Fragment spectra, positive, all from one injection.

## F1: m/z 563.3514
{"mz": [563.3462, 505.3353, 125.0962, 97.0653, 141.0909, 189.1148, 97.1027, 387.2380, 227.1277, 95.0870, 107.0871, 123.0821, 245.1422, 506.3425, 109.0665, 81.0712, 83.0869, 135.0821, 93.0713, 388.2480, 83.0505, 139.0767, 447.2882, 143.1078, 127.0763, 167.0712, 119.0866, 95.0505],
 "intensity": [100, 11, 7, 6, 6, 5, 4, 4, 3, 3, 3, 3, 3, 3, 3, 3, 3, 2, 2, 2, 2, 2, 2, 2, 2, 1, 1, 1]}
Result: Small ions: 167.0712 C9H11O3+, 127.0763 C7H11O2+, 125.0962 C8H13O+, 97.0653 C6H9O+. Formula: undetermined. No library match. It comes off at 242 s.

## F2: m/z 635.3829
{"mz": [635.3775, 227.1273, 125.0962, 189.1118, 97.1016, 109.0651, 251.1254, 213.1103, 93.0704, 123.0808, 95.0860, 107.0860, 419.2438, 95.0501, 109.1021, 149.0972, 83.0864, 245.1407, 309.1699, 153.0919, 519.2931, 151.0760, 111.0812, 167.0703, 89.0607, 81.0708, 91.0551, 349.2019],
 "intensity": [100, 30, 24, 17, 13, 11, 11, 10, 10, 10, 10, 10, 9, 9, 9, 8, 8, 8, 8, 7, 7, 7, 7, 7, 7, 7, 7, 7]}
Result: Small ions: 153.0919 C9H13O2+, 151.0760 C9H11O2+, 125.0962 C8H13O+, 111.0812 C7H11O+, 109.1021 C8H13+, 109.0651 C7H9O+, 107.0860 C8H11+, 97.1016 C7H13+, 95.0860 C7H11+, 95.0501 C6H7O+, 93.0704 C7H9+, 91.0551 C7H7+, 83.0864 C6H11+. Formula: undetermined. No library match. It comes off at 250 s.

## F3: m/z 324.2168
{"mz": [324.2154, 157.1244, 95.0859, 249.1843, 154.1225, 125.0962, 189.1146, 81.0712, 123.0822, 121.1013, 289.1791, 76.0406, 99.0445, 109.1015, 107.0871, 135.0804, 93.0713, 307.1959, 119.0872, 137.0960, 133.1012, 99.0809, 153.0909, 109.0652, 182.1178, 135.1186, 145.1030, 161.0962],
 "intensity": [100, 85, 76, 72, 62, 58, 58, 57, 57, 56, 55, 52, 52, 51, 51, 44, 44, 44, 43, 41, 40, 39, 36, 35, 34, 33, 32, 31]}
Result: Losses from the precursor: C2H5NO2 to 249.1843. Small ions: 133.1012 C10H13+, 125.0962 C8H13O+, 121.1013 C9H13+, 109.1015 C8H13+, 109.0652 C7H9O+, 99.0809 C6H11O+, 99.0445 C5H7O2+, 95.0859 C7H11+. Formula: undetermined. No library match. It comes off at 246 s.

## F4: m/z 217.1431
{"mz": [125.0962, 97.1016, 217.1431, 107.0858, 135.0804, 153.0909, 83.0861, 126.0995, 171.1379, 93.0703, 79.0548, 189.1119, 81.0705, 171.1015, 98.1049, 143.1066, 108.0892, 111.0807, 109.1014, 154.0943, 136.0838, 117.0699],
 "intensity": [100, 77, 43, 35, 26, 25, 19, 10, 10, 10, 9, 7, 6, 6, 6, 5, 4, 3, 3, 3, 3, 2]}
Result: [M+H]+ of C11H20O4; best candidate, uncertain: azelaic acid monoethyl ester, CCOC(=O)CCCCCCCC(=O)O. Confidence 0.55. It comes off at 241 s.
Possible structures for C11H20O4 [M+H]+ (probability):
  azelaic acid monoethyl ester, CCOC(=O)CCCCCCCC(=O)O (0.55)
  Undecanedioic acid, O=C(O)CCCCCCCCCC(=O)O (0.03)
  something else (0.42)
Peaks:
  79.0548: C6H7+
  81.0705: C6H9+
  83.0861: C6H11+
  93.0703: C7H9+
  97.1016: C7H13+
  107.0858: C8H11+
  125.0962: C8H13O+ (loss of C3H8O3)
  135.0804: C9H11O+ (loss of C2H10O3)
  143.1066: C8H15O2+ (loss of C3H6O2)
  153.0909: C9H13O2+ (loss of C2H8O2)
  171.1015: C9H15O3+ (loss of C2H6O)
  171.1379: C10H19O2+ (loss of CH2O2)
  189.1119: C9H17O4+ (loss of C2H4)
  217.1431: precursor

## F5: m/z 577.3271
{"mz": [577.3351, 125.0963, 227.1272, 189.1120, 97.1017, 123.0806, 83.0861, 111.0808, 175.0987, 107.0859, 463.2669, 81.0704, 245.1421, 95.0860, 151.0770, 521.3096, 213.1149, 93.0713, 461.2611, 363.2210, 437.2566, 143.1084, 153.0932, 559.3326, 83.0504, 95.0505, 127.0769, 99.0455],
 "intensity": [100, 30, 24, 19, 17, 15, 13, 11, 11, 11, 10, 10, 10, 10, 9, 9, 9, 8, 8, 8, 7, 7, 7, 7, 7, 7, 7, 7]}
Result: Small ions: 125.0963 C8H13O+, 111.0808 C7H11O+, 107.0859 C8H11+, 97.1017 C7H13+, 95.0860 C7H11+, 83.0861 C6H11+, 81.0704 C6H9+. Formula: undetermined. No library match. It comes off at 247 s.

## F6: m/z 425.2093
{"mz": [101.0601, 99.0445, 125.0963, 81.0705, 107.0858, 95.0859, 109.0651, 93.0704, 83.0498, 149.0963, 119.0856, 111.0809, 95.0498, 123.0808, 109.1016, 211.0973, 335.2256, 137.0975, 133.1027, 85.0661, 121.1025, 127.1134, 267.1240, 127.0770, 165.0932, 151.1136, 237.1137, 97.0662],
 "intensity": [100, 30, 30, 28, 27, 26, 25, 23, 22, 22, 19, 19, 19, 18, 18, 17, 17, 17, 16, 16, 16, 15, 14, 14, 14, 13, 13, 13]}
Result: Small ions: 149.0963 C10H13O+, 125.0963 C8H13O+, 119.0856 C9H11+, 111.0809 C7H11O+, 109.1016 C8H13+, 109.0651 C7H9O+, 107.0858 C8H11+, 101.0601 C5H9O2+, 99.0445 C5H7O2+, 95.0859 C7H11+, 95.0498 C6H7O+, 93.0704 C7H9+, 83.0498 C5H7O+, 81.0705 C6H9+. Formula: undetermined. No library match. It comes off at 244 s.

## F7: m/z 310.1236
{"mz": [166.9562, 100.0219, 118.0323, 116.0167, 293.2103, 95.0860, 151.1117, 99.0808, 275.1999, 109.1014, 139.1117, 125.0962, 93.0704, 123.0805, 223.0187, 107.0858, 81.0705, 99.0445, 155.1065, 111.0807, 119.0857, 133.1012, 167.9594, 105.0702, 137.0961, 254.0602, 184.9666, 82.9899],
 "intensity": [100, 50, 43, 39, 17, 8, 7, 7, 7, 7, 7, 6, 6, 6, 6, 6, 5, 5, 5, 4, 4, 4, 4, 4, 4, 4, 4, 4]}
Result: Small ions: 125.0962 C8H13O+, 109.1014 C8H13+, 107.0858 C8H11+, 99.0808 C6H11O+, 99.0445 C5H7O2+, 95.0860 C7H11+, 93.0704 C7H9+, 81.0705 C6H9+. Formula: undetermined. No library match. It comes off at 251 s.

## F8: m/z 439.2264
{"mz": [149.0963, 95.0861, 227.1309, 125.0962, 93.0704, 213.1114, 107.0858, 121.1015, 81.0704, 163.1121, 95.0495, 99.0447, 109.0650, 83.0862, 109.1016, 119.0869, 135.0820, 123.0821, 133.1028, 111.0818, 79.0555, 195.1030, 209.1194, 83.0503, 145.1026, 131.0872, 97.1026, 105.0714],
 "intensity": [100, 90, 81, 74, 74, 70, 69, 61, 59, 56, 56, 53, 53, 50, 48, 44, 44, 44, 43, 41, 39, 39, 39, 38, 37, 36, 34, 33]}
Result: Small ions: 163.1121 C11H15O+, 149.0963 C10H13O+, 125.0962 C8H13O+, 121.1015 C9H13+, 109.1016 C8H13+, 109.0650 C7H9O+, 107.0858 C8H11+, 99.0447 C5H7O2+, 95.0861 C7H11+, 95.0495 C6H7O+, 93.0704 C7H9+, 83.0862 C6H11+, 81.0704 C6H9+. Formula: undetermined. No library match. It comes off at 249 s.

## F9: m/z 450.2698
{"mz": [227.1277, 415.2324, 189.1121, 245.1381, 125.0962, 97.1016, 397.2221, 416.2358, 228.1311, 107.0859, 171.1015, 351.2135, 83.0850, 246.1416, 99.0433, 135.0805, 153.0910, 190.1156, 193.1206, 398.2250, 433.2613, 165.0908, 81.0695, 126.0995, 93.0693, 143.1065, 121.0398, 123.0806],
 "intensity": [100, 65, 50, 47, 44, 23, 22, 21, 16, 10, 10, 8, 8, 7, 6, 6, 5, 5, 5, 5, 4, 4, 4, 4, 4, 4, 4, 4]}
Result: Ion formula probably C21H40NO9+. It comes off at 245 s.
Peaks:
  81.0695: C6H9+
  83.0850: C6H11+
  93.0693: C7H9+
  97.1016: C7H13+
  99.0433: C5H7O2+
  107.0859: C8H11+
  125.0962: C8H13O+
  135.0805: C9H11O+
  153.0910: C9H13O2+
  165.0908: C10H13O2+
  171.1015: C9H15O3+
  189.1121: C9H17O4+
  227.1277: C12H19O4+
  245.1381: C12H21O5+
  397.2221: C21H33O7+ (loss of 2 H2O + NH3)
  415.2324: C21H35O8+ (loss of H2O + NH3)

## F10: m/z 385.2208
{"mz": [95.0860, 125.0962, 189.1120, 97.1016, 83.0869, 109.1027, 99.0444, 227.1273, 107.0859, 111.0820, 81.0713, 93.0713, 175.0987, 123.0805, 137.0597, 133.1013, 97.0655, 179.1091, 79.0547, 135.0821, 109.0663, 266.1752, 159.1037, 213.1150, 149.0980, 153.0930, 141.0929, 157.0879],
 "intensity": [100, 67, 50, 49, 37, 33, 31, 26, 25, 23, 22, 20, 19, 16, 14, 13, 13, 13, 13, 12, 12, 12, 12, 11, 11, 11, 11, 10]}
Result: Small ions: 133.1013 C10H13+, 125.0962 C8H13O+, 107.0859 C8H11+, 99.0444 C5H7O2+, 97.1016 C7H13+, 97.0655 C6H9O+, 95.0860 C7H11+, 79.0547 C6H7+. Candidate ion formulas, none certain: C20H33O7+ (score 0.14, explains 64%). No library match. It comes off at 247 s.

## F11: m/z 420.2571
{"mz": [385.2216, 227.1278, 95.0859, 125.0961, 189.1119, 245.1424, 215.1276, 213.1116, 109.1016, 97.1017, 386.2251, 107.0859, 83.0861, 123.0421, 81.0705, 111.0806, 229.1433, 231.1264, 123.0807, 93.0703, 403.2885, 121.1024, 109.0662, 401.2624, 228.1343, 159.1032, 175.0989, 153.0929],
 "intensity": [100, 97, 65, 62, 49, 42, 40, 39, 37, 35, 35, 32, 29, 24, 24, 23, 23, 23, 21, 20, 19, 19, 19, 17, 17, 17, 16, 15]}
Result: Ion formula probably C20H38NO8+. Confidence 0.75. It comes off at 248 s.
Peaks:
  81.0705: C6H9+
  83.0861: C6H11+
  93.0703: C7H9+
  95.0859: C7H11+
  97.1017: C7H13+
  107.0859: C8H11+
  109.1016: C8H13+
  111.0806: C7H11O+
  121.1024: C9H13+
  125.0961: C8H13O+
  175.0989: C11H13NO+•
  189.1119: C9H17O4+
  215.1276: C11H19O4+
  227.1278: C12H19O4+
  229.1433: C12H21O4+
  231.1264: C14H17NO2+•
  385.2216: C20H33O7+ (loss of H2O + NH3)

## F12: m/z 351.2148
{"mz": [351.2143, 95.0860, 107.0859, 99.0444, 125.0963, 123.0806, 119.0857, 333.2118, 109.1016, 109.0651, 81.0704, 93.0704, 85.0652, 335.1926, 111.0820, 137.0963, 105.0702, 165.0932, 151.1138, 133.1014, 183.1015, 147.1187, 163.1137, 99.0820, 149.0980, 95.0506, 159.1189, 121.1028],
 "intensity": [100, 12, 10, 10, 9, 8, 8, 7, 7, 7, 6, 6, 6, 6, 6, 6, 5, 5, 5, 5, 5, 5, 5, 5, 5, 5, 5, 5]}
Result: The ion is C18H32NaO5+. This ion alone may not settle the call. It comes off at 241 s.

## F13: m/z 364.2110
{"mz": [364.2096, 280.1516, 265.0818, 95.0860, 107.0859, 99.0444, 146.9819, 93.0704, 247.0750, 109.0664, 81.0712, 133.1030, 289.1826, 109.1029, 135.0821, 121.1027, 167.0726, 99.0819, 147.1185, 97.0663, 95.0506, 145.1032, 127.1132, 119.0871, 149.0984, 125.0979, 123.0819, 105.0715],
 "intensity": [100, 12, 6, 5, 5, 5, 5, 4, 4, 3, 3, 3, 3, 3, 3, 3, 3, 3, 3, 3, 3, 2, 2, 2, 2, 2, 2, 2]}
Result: Small ions: 107.0859 C8H11+, 99.0444 C5H7O2+, 95.0860 C7H11+, 93.0704 C7H9+. Formula: undetermined. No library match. It comes off at 247 s.

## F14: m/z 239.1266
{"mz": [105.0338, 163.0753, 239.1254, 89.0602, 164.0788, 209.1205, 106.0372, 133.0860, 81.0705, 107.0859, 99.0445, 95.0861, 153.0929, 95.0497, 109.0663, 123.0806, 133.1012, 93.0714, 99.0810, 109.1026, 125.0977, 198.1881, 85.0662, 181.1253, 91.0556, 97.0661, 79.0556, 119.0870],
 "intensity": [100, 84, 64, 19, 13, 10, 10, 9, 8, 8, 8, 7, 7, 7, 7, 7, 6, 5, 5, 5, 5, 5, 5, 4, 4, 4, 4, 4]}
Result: Small ions: 133.1012 C10H13+, 133.0860 C6H13O3+, 107.0859 C8H11+, 99.0810 C6H11O+, 99.0445 C5H7O2+, 95.0861 C7H11+, 95.0497 C6H7O+, 89.0602 C4H9O2+, 81.0705 C6H9+. Formula: undetermined. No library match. It comes off at 241 s.

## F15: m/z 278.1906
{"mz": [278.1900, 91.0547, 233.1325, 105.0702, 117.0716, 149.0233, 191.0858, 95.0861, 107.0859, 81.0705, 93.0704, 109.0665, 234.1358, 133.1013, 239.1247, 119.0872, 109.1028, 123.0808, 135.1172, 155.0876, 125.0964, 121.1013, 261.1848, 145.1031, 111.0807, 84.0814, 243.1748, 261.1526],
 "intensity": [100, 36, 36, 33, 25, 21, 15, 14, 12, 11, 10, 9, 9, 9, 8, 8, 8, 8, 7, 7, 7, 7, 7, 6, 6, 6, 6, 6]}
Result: The ion is C20H24N+. It comes off at 242 s.

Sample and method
Organism: Homo sapiens
Mass spectrometer: Q Exactive
Preparation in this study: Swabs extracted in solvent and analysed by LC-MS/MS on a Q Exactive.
Sample: area: left; material: skin swab
Project: MS Group 3 through 3
